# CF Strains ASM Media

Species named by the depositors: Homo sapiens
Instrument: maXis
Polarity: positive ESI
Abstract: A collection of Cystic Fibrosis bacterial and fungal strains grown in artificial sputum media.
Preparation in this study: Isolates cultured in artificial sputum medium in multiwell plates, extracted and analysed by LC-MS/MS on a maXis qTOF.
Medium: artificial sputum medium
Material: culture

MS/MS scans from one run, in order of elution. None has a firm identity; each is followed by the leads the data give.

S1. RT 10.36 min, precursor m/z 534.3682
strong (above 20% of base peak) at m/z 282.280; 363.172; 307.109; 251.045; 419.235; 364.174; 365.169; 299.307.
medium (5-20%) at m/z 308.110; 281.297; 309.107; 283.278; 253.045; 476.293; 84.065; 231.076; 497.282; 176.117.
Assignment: Best ion formula, uncertain: C31H53NO4P+. A better scan would help confirm this.
Annotated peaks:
  476.293 C27H43NO4P+ (C4H10 lost)
  419.235 C24H36O4P+ (C7H17N lost)
  363.172 C20H28O4P+ (C11H25N lost)
  307.109 C16H20O4P+
  282.280 C18H36NO+
  251.045 C12H12O4P+

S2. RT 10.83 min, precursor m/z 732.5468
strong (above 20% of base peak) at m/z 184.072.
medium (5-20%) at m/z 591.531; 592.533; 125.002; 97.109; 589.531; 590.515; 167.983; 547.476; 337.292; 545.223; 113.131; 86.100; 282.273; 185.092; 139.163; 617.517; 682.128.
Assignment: Mass differences fit C2H8NO4P to 591.531. Small ions: 113.131 C8H17+.

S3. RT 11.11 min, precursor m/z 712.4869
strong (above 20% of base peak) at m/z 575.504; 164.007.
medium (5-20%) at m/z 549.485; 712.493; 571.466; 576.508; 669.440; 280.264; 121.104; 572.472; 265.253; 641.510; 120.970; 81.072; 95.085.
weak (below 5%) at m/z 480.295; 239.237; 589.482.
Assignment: Ion C37H72NNaO8P+, likely [M+Na]+ of C37H72NO8P; structure open. Likely class: Glycerophospholipids.
Annotated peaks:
  712.493 C37H72NNaO8P+ (precursor)
  589.482 C35H66NaO5+ (C2H6NO3P lost)
  575.504 C35H68NaO4+ (C2H4NO4P lost)
  572.472 C36H62NO4+ (CH10NaO4P lost)
  571.466 C35H64NaO4+ (C2H8NO4P lost)
  280.264 C18H34NO+
  265.253 C18H33O+
  239.237 C16H31O+
  164.007 C2H8NNaO4P+
  95.085 C7H11+

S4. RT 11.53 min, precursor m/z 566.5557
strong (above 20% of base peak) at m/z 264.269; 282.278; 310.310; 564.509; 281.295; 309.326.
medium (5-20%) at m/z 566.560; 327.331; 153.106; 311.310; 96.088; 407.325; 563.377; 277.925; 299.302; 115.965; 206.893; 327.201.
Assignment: Composition C36H72NO3+; not identified further. A better scan would help confirm this. Much of the strong signal is not assigned to this ion.

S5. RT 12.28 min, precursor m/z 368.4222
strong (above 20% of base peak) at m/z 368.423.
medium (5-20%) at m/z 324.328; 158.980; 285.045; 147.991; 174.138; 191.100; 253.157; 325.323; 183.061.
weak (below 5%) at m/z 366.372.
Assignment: Best ion formula, uncertain: C25H54N+. A better scan would help confirm this.

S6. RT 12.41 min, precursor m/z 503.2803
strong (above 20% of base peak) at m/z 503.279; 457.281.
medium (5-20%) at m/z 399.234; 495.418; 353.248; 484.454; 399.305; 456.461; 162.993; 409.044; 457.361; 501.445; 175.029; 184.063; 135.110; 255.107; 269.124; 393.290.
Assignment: No annotation.

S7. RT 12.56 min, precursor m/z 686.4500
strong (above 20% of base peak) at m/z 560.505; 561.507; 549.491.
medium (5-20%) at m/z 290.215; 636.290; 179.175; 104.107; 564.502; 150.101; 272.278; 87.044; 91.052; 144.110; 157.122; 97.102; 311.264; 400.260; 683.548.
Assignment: Small ions: 104.107 C5H14NO+, 97.102 C7H13+, 87.044 C4H7O2+.

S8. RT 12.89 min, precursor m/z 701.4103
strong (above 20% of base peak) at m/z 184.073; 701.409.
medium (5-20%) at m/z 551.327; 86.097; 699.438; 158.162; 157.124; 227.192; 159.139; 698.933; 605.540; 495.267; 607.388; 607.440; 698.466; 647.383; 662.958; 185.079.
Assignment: Small ions: 159.139 C9H19O2+, 86.097 C5H12N+.

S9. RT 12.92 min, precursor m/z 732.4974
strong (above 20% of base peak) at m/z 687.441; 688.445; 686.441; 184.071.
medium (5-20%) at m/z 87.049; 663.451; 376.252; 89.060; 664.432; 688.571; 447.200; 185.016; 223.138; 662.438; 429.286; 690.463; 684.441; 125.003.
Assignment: Probably PC O-34:8, C42H70NO7P, as [M+H]+.
Annotated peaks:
  687.441 C40H64O7P+ (C2H7N lost)
  684.441 C40H63NO6P+ (C2H8O lost)
  664.432 C37H63NO7P+ (C5H8 lost)
  662.438 C41H61NO4P+ (CH10O3 lost)

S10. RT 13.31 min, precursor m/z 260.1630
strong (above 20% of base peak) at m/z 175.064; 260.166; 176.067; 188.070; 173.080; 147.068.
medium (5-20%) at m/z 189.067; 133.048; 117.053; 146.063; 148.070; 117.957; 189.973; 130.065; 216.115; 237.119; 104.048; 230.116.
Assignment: [M+H]+ of C16H21NO2; best candidate, uncertain: 2-heptyl-3-hydroxy-4(1H)-Quinolone, CCCCCCCc1nc2ccccc2c(O)c1O.

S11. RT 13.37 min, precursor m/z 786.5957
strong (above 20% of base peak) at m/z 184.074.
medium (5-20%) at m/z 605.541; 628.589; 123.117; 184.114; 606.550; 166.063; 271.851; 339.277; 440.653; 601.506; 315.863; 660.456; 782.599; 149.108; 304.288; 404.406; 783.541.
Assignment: Best ion formula, uncertain: C44H85NO8P+.
Annotated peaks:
  660.456 C35H67NO8P+ (C9H18 lost)
  628.589 C38H78NO5+ (C6H7O3P lost)
  184.074 C5H15NO4P+
  166.063 C5H13NO3P+
  123.117 C9H15+
